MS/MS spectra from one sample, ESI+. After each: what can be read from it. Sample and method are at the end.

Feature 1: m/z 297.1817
strong (>30%): 197.127 [C10H17N2O2+] 297.180 [C15H25N2O4+ precursor]
medium (5-30%): 97.075 [C5H9N2+] 119.048 [C8H7O+] 121.085 [C5H13O3+] 126.056 [C6H8NO2+] 136.075 [C8H10NO+] 140.072 [C7H10NO2+] 180.048 198.132
Result: Ion C15H25N2O4+, likely [M+H]+ of C15H24N2O4; structure open. (p = 0.76). Elutes at 81 s.

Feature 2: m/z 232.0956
strong (>30%): 232.096 [C13H14NO3+ precursor]
medium (5-30%): 92.047 133.075 144.083 151.062 158.096 [C11H12N+] 160.075 [C10H10NO+] 186.091 [C12H12NO+] 188.071 [C11H10NO2+]
weak (<5%): 204.101 [C12H14NO2+]
Result: The ion is C13H14NO3+. A better scan would help confirm this. (p = 0.95). Elutes at 82 s.

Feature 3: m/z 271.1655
strong (>30%): 271.164 [C13H23N2O4+ precursor]
medium (5-30%): 94.064 [C6H8N+] 98.096 [C6H12N+] 108.082 [C7H10N+] 126.090 [C7H12NO+] 136.075 [C8H10NO+] 144.102 [C7H14NO2+] 154.087 [C8H12NO2+] 171.114 [C8H15N2O2+]
weak (<5%): 91.053 [C7H7+]
Result: Ion C13H23N2O4+, likely [M+H]+ of C13H22N2O4; structure open. (p = 0.76). Elutes at 102 s.
Ranked candidates for C13H22N2O4 [M+H]+: O=C(O)CCCCN=CCC=NCCCCC(=O)O (in silico) (10%); other (90%)

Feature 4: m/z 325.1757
strong (>30%): 207.112 [C11H15N2O2+] 325.175 [C16H25N2O5+ precursor]
medium (5-30%): 103.039 [C4H7O3+] 107.059 [C6H7N2+] 189.101 [C11H13N2O+] 208.115 225.121 [C11H17N2O3+]
weak (<5%): 82.065 [C5H8N+] 87.043 [C4H7O2+] 101.058 [C5H9O2+]
Result: Ion formula probably C16H25N2O5+. A better scan would help confirm this. (p = 0.82). Elutes at 120 s.

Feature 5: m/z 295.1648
strong (>30%): 96.043 [C5H6NO+] 195.113 [C10H15N2O2+] 295.164 [C15H23N2O4+ precursor]
medium (5-30%): 72.081 [C4H10N+] 83.048 95.059 [C5H7N2+] 98.057 116.070 [C5H10NO2+] 133.075 [C8H9N2+] 177.100 [C10H13N2O+]
Result: The ion is C15H23N2O4+. A better scan would help confirm this. (p = 0.96). Elutes at 121 s.

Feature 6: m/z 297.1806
strong (>30%): 195.113 [C10H15N2O2+] 197.128 [C10H17N2O2+] 295.164 297.180 [C15H25N2O4+ precursor]
medium (5-30%): 97.076 [C5H9N2+] 101.060 [C5H9O2+] 133.075 [C8H9N2+] 136.075 [C8H10NO+] 198.133
weak (<5%): 135.090 [C8H11N2+]
Result: Ion formula probably C15H25N2O4+. (p = 0.80). Elutes at 133 s.

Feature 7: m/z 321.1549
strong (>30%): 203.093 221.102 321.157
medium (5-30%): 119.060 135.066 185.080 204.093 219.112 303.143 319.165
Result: Ranked ion formulas (unconfirmed): C15H21N4O4+, score 0.12. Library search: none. Elutes at 148 s.

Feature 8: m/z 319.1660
strong (>30%): 219.112 [C12H15N2O2+] 319.166 [C17H23N2O4+ precursor]
medium (5-30%): 119.060 [C7H7N2+] 220.115
weak (<5%): 134.058 157.077 [C10H9N2+] 201.098 203.083 224.093 244.095
Result: Ion formula probably C17H23N2O4+. A better scan would help confirm this. (p = 0.62). Elutes at 149 s.

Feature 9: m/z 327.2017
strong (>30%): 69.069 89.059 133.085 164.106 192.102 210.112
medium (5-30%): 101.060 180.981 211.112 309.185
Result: Ion formula probably C14H31O8+. A better scan would help confirm this. Elutes at 153 s.

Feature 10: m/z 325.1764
strong (>30%): 84.081 [C5H10N+] 112.075 [C6H10NO+] 130.086 [C6H12NO2+] 163.087 [C9H11N2O+] 181.097 [C9H13N2O2+] 325.175 [C16H25N2O5+ precursor]
medium (5-30%): 101.061 [C5H9O2+] 166.088 225.123 [C11H17N2O3+] 307.164 [C16H23N2O4+]
Result: Ion C16H25N2O5+, likely [M+H]+ of C16H24N2O5; structure open. (p = 0.72). Elutes at 159 s.

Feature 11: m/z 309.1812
strong (>30%): 96.044 [C5H6NO+] 309.181 [C16H25N2O4+ precursor]
medium (5-30%): 69.069 [C5H9+] 72.081 [C4H10N+] 98.059 [C5H8NO+] 116.070 [C5H10NO2+] 118.085 [C5H12NO2+] 168.139 [C10H18NO+] 209.129 [C11H17N2O2+] 261.143
Result: Ion formula probably C16H25N2O4+. (p = 0.66). Elutes at 159 s.

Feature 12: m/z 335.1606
strong (>30%): 235.107 [C12H15N2O3+] 335.161 [C17H23N2O5+ precursor]
medium (5-30%): 101.060 [C5H9O2+] 135.055 [C7H7N2O+] 199.096 [C10H15O4+] 236.111
weak (<5%): 200.102 219.112 237.123 [C12H17N2O3+] 288.136
Result: Ion C17H23N2O5+, likely [M+H]+ of C17H22N2O5; structure open. A better scan would help confirm this. (p = 0.74). Elutes at 160 s.

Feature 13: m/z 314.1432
strong (>30%): 181.056 194.063 [C10H12NOS+] 240.069 [C11H14NO3S+]
medium (5-30%): 120.080 [C8H10N+] 121.089 148.075 [C9H10NO+] 153.036 [C8H9OS+] 177.038 222.062 241.075
Result: Ion C15H24NO4S+, likely [M+H]+ of C15H23NO4S; structure open. (p = 0.80). Elutes at 162 s.

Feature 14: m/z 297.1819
strong (>30%): 297.182 [C15H25N2O4+ precursor]
medium (5-30%): 197.128 [C10H17N2O2+] 253.154 [C13H21N2O3+] 279.171 [C15H23N2O3+]
weak (<5%): 100.077 [C5H10NO+] 110.070 136.073 162.092 [C10H12NO+] 212.073 295.167
Result: Ion formula probably C15H25N2O4+. A better scan would help confirm this. (p = 0.76). Elutes at 162 s.

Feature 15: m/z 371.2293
strong (>30%): 89.059 [C4H9O2+] 133.086 [C6H13O3+]
medium (5-30%): 90.063 177.112 [C8H17O4+] 181.055 298.078
weak (<5%): 134.089 208.077 252.071 280.064
Result: [M+H]+ of C16H34O9; best candidate, uncertain: Octaethylene glycol, OCCOCCOCCOCCOCCOCCOCCOCCO. A better scan would help confirm this. (p = 0.64). Elutes at 167 s.
Ranked candidates for C16H34O9 [M+H]+: Octaethylene glycol, OCCOCCOCCOCCOCCOCCOCCOCCO (64%); other (36%)

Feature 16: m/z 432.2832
strong (>30%): 89.059 [C4H9O2+ from *CCOCCO] 103.039 [C4H7O3+] 133.086 [C6H13O3+ from *CCOCCOCCO] 177.113 [C8H17O4+ from *CCOCCOCCOCCO]
medium (5-30%): 87.043 [C4H7O2+] 90.063 134.089 415.257
weak (<5%): 131.069 [C6H11O3+] 221.139
Result: Likely Nonaethylene glycol, OCCOCCOCCOCCOCCOCCOCCOCCOCCO (C18H38O10, [M+NH4]+). Likely class: Organooxygen compounds. (p = 0.86). Elutes at 178 s.
Ranked candidates for C18H38O10 [M+NH4]+: Nonaethylene glycol, OCCOCCOCCOCCOCCOCCOCCOCCOCCO (86%); other (14%)

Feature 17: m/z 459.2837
strong (>30%): 89.060 [C4H9O2+ from *CCOCCO] 133.086 [C6H13O3+ from *CCOCCOCCO]
medium (5-30%): 134.091 177.112 [C8H17O4+ from *CCOCCOCCOCCO]
weak (<5%): 87.044 [C4H7O2+] 90.063 131.071 [C6H11O3+] 136.077 317.115
Result: Likely decaethylene glycol, OCCOCCOCCOCCOCCOCCOCCOCCOCCOCCO (C20H42O11, [M+H]+). Likely class: Organooxygen compounds. (p = 0.89). Elutes at 186 s.
Ranked candidates for C20H42O11 [M+H]+: decaethylene glycol, OCCOCCOCCOCCOCCOCCOCCOCCOCCOCCO (89%); other (11%)

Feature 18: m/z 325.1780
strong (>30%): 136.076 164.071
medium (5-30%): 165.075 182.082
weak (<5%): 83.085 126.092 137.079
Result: Ion formula probably C19H26NaO3+. Another ion of the same compound would help confirm this. Much of the strong signal is not assigned to this ion. Elutes at 187 s.

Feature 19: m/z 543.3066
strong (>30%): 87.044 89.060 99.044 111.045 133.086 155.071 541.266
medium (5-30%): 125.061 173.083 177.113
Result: Fragments with one fitting formula: 125.061 C7H9O2+, 89.060 C4H9O2+, 87.044 C4H7O2+. Often a marker: 89.060 (polyethylene glycol unit); isomers are possible. No formula scored well. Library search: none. Elutes at 189 s.

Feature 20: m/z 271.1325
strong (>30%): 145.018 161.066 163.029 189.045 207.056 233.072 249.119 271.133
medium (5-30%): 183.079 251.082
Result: Probably not a sample metabolite as such: calcium adduct ion, CaC9H24N2O3Na+. (p = 0.55). Elutes at 191 s.

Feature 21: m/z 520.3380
strong (>30%): 89.060 [C4H9O2+ from *CCOCCO] 133.086 [C6H13O3+ from *CCOCCOCCO] 177.113 [C8H17O4+ from *CCOCCOCCOCCO]
medium (5-30%): 87.044 [C4H7O2+] 103.039 [C4H7O3+] 131.071 [C6H11O3+] 134.090 221.140 503.309 [C22H47O12+]
weak (<5%): 178.117
Result: Likely undecaethylene glycol, OCCOCCOCCOCCOCCOCCOCCOCCOCCOCCOCCO (C22H46O12, [M+NH4]+). Likely class: Organooxygen compounds. (p = 0.85). Elutes at 192 s.
Ranked candidates for C22H46O12 [M+NH4]+: undecaethylene glycol, OCCOCCOCCOCCOCCOCCOCCOCCOCCOCCOCCO (85%); other (15%)

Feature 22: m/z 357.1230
strong (>30%): 311.116 [C16H15N4O3+]
medium (5-30%): 96.044 [C5H6NO+] 120.081 [C8H10N+] 146.060 [C9H8NO+] 158.063 166.088 214.055 226.100 254.095 312.119
Result: Ion formula probably C17H17N4O5+. (p = 0.51). Elutes at 194 s.

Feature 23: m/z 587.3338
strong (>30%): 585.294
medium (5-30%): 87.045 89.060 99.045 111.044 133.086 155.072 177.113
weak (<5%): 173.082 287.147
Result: Fragments with one fitting formula: 89.060 C4H9O2+, 87.045 C4H7O2+. No formula scored well. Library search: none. Elutes at 195 s.

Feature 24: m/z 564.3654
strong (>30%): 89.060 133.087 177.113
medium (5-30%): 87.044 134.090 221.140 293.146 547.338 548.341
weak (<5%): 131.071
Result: Mass differences fit NH3 to 547.338. Ranked ion formulas (unconfirmed): C30H50N3O7+, score 0.61. If C30H50N3O7+: assigned ions: 547.338 C30H47N2O7+, 131.071 C6H11O3+, 87.044 C4H7O2+. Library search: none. Elutes at 196 s.

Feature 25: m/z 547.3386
strong (>30%): 89.060 [C4H9O2+] 133.087 [C6H13O3+]
medium (5-30%): 87.045 [C4H7O2+] 131.071 [C6H11O3+] 134.090 177.114
weak (<5%): 90.063 175.098 178.117 221.140
Result: [M+H]+ of C24H50O13; best candidate, uncertain: dodecaethylene glycol, OCCOCCOCCOCCOCCOCCOCCOCCOCCOCCOCCOCCO. Likely class: Organooxygen compounds. (p = 0.69). Elutes at 198 s.
Ranked candidates for C24H50O13 [M+H]+: dodecaethylene glycol, OCCOCCOCCOCCOCCOCCOCCOCCOCCOCCOCCOCCO (69%); other (31%)

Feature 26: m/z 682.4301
strong (>30%): 89.060 [C4H9O2+] 133.087 [C6H13O3+] 177.114
medium (5-30%): 101.060 [C5H9O2+] 134.090 145.087 [C7H13O3+] 189.114 221.141 665.403 682.429
Result: Ion formula probably C29H64NO16+. (p = 0.80). Elutes at 199 s.

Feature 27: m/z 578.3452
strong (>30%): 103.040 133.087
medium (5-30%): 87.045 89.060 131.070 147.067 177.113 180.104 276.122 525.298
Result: Fragments with one fitting formula: 89.060 C4H9O2+, 87.045 C4H7O2+. Often a marker: 89.060 (polyethylene glycol unit); isomers are possible. No formula scored well. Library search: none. Elutes at 200 s.

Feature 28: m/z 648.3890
strong (>30%): 89.060 [C4H9O2+] 133.087 [C6H13O3+] 155.071 [C8H11O3+] 177.114 [C9H13N4+] 631.360 [C28H51N6O10+]
medium (5-30%): 87.044 [C4H7O2+] 99.044 [C5H7O2+] 111.045 [C6H7O2+] 173.082 [C9H9N4+] 175.098 [C9H11N4+]
Result: Ion formula probably C28H54N7O10+. Another ion of the same compound would help confirm this. (p = 0.83). Elutes at 201 s.

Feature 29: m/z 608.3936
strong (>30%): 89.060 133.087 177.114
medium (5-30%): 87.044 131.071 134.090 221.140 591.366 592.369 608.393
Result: Mass differences fit NH3 to 591.366. Fragments with one fitting formula: 89.060 C4H9O2+, 87.044 C4H7O2+. Often a marker: 89.060 (polyethylene glycol unit); isomers are possible. Ranked ion formulas (unconfirmed): C32H54N3O8+, score 0.09. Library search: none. Elutes at 202 s.

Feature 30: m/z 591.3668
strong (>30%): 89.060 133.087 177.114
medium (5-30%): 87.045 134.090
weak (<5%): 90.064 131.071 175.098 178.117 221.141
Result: Fragments with one fitting formula: 89.060 C4H9O2+, 87.045 C4H7O2+. Often a marker: 89.060 (polyethylene glycol unit); isomers are possible. No formula scored well. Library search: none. Elutes at 203 s.

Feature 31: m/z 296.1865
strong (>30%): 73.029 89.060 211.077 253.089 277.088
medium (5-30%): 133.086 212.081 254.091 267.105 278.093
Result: Fragments with one fitting formula: 89.060 C4H9O2+, 73.029 C3H5O2+. Often a marker: 89.060 (polyethylene glycol unit); isomers are possible. No formula scored well. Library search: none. Elutes at 203 s.

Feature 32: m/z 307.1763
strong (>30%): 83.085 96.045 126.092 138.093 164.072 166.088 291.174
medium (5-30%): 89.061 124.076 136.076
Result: Fragments with one fitting formula: 136.076 C8H10NO+, 126.092 C7H12NO+, 124.076 C7H10NO+, 96.045 C5H6NO+, 89.061 C4H9O2+, 83.085 C6H11+. Often a marker: 136.076 (tyrosine immonium); isomers are possible. No formula scored well. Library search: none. Elutes at 203 s.

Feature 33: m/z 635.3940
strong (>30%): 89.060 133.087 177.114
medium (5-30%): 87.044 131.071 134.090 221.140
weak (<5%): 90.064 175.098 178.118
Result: Fragments with one fitting formula: 89.060 C4H9O2+, 87.044 C4H7O2+. Often a marker: 89.060 (polyethylene glycol unit); isomers are possible. No formula scored well. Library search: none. Elutes at 207 s.

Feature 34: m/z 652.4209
strong (>30%): 89.060 [C4H9O2+] 133.087 [C6H13O3+] 177.114
medium (5-30%): 87.045 [C4H7O2+] 103.040 [C4H7O3+] 131.072 134.090 221.140 635.392 652.420 [C32H62NO12+ precursor]
Result: Ion formula probably C32H62NO12+. This spectrum alone may not be enough to confirm it. (p = 0.65). Elutes at 209 s.

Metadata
Organism: Homo sapiens
Acquired on: maXis
Preparation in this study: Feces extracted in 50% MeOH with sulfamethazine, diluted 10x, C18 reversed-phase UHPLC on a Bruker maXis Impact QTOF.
Treatment: no buffer
Clinical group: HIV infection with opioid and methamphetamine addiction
Method: C18 RP-UHPLC, Bruker maXis Impact
Material: feces
Extract: 50% methanol
Dataset: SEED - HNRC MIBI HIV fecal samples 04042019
Keywords: CMI, SEED, HIV, fecal, Human
